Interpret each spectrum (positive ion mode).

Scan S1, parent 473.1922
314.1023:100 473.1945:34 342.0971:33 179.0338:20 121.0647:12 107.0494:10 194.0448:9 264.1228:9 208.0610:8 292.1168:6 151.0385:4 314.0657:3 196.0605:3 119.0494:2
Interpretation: Small ions: 121.0647 C8H9O+, 107.0494 C7H7O+. Formula: undetermined. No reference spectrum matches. Observed at 155 s.

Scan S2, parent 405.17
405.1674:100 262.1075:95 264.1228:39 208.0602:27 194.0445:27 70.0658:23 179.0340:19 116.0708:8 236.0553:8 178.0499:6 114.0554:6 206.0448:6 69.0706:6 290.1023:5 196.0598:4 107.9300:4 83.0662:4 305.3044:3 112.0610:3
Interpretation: Small ions: 116.0708 C5H10NO2+, 114.0554 C5H8NO2+. Formula: undetermined. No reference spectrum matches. Observed at 158 s.

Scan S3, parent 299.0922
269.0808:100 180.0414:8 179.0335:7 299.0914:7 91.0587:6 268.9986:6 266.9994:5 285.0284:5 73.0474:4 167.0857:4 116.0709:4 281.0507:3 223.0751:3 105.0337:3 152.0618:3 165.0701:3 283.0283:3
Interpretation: Formula: undetermined. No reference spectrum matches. Observed at 159 s.

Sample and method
Organism or sample type: Epicoccum nigrum
Instrument: Q Exactive Plus
Preparation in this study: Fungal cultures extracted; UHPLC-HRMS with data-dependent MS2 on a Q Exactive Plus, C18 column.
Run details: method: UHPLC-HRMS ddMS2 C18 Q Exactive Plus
Project: environmental fungi dataset 01
